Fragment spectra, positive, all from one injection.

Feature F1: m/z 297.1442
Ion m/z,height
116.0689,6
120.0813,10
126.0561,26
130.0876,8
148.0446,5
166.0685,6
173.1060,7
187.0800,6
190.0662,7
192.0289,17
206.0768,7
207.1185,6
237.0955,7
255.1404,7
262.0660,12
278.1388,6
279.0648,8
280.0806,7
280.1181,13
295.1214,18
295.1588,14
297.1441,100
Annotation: Ion formula probably C14H21N2O5+. This spectrum alone may not be enough to confirm it. Retention 79 s.

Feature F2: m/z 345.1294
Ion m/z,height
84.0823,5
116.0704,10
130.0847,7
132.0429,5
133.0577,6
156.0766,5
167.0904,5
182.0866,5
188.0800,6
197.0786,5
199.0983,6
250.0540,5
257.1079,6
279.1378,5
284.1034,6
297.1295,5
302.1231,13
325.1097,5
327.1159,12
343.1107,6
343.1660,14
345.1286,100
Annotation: Losses from the precursor: HNCO to 302.1231. Small ions: 156.0766 C6H10N3O2+, 116.0704 C5H10NO2+. Retention 80 s.

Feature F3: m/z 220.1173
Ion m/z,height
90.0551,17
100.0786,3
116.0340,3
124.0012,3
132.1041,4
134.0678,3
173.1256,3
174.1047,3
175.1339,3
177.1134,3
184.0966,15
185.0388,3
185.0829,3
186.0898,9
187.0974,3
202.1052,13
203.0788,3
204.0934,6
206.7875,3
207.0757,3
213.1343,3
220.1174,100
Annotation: [M+H]+ of C9H17NO5; best candidate, uncertain: pantothenic acid, CC(C)(CO)C(O)C(=O)NCCC(=O)O. Retention 80 s.

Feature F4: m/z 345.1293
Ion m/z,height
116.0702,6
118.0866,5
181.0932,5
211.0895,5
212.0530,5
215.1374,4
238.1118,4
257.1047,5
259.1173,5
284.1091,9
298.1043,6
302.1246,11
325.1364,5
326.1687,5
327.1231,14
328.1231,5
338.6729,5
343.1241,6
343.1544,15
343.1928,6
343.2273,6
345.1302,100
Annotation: Losses from the precursor: HNCO to 302.1246. Small ions: 118.0866 C5H12NO2+, 116.0702 C5H10NO2+. Retention 80 s.

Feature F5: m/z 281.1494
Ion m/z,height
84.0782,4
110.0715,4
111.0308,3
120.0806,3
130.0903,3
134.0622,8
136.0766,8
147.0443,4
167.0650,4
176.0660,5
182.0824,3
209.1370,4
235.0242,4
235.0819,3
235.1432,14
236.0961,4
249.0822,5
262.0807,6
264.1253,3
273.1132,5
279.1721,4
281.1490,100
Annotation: Ion formula probably C14H21N2O4+. Retention 81 s.

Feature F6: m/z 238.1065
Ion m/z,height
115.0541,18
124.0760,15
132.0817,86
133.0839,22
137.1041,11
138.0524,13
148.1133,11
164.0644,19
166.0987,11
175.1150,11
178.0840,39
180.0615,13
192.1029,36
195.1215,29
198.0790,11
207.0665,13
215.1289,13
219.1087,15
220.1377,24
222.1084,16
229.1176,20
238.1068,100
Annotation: Ion formula probably C12H16NO4+. A better scan would help confirm this. Retention 81 s.

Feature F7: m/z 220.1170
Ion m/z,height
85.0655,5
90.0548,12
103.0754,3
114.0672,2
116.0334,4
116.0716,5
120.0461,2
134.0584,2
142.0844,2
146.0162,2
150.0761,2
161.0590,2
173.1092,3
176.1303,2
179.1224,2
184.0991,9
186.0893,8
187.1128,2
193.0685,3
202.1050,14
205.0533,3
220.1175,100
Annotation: Ion formula probably C9H18NO5+. Retention 81 s.

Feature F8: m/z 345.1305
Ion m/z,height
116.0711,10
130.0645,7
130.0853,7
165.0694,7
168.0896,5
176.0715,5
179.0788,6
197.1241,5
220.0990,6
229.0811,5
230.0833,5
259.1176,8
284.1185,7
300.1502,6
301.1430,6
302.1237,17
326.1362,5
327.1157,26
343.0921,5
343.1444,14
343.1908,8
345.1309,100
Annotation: Losses from the precursor: HNCO to 302.1237. Small ions: 130.0645 C9H8N+, 116.0711 C5H10NO2+. Possible markers: 130.0645 (indole methylene). Retention 82 s.

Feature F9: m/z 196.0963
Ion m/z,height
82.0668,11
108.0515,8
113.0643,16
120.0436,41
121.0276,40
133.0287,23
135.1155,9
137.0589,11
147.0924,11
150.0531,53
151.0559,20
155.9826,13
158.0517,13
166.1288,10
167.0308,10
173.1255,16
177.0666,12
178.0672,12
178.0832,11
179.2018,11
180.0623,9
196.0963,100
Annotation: Ion C10H14NO3+, likely [M+H]+ of C10H13NO3; structure open. Retention 82 s.

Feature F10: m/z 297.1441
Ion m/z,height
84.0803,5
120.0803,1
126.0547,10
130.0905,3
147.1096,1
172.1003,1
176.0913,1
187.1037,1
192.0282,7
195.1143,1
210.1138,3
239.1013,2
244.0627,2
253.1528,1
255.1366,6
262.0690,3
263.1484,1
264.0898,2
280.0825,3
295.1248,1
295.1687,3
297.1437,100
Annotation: Ion formula probably C14H21N2O5+. Retention 83 s.

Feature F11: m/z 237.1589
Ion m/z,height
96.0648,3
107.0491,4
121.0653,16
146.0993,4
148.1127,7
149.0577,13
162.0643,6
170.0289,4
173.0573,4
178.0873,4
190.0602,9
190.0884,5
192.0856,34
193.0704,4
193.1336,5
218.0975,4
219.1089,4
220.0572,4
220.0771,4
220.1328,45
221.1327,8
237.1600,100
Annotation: Ion formula probably C13H21N2O2+. Retention 84 s.

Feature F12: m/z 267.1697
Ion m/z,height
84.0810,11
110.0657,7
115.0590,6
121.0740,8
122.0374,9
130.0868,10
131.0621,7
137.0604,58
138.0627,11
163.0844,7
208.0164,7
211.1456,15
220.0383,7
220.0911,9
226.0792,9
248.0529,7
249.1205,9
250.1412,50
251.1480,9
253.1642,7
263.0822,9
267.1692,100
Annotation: Ion C14H23N2O3+, likely [M+H]+ of C14H22N2O3; structure open. Retention 84 s.

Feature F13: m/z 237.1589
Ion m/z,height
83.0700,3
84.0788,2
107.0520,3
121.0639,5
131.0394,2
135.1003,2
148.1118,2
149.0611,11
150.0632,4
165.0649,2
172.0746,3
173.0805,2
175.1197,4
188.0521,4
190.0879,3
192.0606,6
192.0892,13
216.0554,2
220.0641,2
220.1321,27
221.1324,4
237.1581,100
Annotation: Ion formula probably C13H21N2O2+. Retention 85 s.

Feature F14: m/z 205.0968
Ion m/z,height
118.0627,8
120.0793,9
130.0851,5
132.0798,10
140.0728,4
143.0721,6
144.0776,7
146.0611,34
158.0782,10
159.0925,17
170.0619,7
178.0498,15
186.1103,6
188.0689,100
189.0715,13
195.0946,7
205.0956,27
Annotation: Composition C11H13N2O2+; not identified further. A better scan would help confirm this. Retention 85 s.

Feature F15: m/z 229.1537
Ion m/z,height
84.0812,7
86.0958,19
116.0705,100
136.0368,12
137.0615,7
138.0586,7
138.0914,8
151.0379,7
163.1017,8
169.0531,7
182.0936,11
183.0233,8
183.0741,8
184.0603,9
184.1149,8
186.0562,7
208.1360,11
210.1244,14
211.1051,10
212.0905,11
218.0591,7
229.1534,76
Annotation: Ion C11H21N2O3+, likely [M+H]+ of C11H20N2O3; structure open. Class: Carboxylic acids and derivatives. Retention 85 s.
Fragment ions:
  m/z 84.0812 C5H10N+
  m/z 86.0958 C5H12N+
  m/z 116.0705 C5H10NO2+
  m/z 138.0914 C8H12NO+
  m/z 182.0936 C10H14O3+•
  m/z 229.1534 C11H21N2O3+ (precursor)

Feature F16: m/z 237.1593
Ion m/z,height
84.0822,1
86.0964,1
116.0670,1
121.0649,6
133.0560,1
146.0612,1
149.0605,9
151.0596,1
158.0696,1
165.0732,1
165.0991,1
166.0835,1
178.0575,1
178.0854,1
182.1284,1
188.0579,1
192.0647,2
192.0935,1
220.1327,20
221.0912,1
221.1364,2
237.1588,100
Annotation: Ion C13H21N2O2+, likely [M+H]+ of C13H20N2O2; structure open. Retention 86 s.
Fragment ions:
  m/z 86.0964 C5H12N+
  m/z 121.0649 C8H9O+
  m/z 178.0854 C10H12NO2+
  m/z 220.1327 C13H18NO2+
  m/z 237.1588 C13H21N2O2+ (precursor)

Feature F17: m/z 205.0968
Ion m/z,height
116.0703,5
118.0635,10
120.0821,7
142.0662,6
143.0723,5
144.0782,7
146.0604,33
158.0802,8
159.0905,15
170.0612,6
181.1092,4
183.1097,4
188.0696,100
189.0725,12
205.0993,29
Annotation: Likely Tryptophan, NC(Cc1c[nH]c2ccccc12)C(=O)O (C11H12N2O2, [M+H]+). Class: Indoles and derivatives. A better scan would help confirm this. Retention 86 s.
Fragment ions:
  m/z 116.0703 C5H10NO2+
  m/z 146.0604 C9H8NO+
  m/z 159.0905 C10H11N2+ tryptophan immonium
  m/z 188.0696 C11H10NO2+
  m/z 205.0993 C11H13N2O2+ (precursor)
Chance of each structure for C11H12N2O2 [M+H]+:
  Tryptophan, NC(Cc1c[nH]c2ccccc12)C(=O)O (79%)
  other (21%)

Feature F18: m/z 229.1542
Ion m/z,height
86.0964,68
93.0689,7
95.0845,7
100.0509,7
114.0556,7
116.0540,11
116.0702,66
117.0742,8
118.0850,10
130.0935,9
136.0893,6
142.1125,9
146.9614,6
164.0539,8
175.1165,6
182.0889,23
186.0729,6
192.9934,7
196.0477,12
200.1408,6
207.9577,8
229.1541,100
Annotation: Ion C11H21N2O3+, likely [M+H]+ of C11H20N2O3; structure open. Retention 86 s.
Fragment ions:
  m/z 86.0964 C5H12N+
  m/z 93.0689 C7H9+
  m/z 95.0845 C7H11+
  m/z 114.0556 C5H8NO2+
  m/z 116.0702 C5H10NO2+
  m/z 229.1541 C11H21N2O3+ (precursor)
Chance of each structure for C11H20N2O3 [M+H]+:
  Leucylproline, CC(C)CC(N)C(=O)N1CCCC1C(=O)O (20%)
  H-Ile-Pro-OH, CCC(C)C(N)C(=O)N1CCCC1C(=O)O (12%)
  other (68%)

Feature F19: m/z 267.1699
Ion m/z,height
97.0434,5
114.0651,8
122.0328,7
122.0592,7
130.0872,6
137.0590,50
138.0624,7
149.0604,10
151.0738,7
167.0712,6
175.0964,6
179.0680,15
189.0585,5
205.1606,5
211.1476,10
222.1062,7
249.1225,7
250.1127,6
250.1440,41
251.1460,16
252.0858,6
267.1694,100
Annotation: Ion C14H23N2O3+, likely [M+H]+ of C14H22N2O3; structure open. Retention 86 s.

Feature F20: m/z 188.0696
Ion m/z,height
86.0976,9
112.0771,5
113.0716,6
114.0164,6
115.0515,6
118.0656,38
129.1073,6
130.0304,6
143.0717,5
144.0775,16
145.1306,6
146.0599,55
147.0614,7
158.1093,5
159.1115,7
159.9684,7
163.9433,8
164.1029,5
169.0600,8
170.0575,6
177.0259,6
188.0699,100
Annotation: Ion formula probably C11H10NO2+. Retention 86 s.

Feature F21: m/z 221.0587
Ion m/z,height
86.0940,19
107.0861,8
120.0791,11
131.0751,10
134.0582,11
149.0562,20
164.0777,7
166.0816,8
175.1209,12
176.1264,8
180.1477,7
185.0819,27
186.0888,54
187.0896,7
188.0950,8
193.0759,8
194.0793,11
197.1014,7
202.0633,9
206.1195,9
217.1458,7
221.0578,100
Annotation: Composition C10H10ClN4+; not identified further. A better scan would help confirm this. Retention 86 s.

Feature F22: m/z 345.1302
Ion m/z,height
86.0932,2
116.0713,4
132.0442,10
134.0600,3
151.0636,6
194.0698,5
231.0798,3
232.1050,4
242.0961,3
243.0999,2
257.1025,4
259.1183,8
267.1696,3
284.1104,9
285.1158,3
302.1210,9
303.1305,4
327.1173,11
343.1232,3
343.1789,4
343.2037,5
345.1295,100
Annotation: Ion formula probably C17H22NaO6+. Retention 87 s.

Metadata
Organism or sample type: Mus musculus
Instrument: maXis
Study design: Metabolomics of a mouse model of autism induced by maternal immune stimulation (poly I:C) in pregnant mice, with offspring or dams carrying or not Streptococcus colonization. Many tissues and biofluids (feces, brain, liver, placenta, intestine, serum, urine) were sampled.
Material: feces
Treatment: poly I:C, Streptococcus
Study: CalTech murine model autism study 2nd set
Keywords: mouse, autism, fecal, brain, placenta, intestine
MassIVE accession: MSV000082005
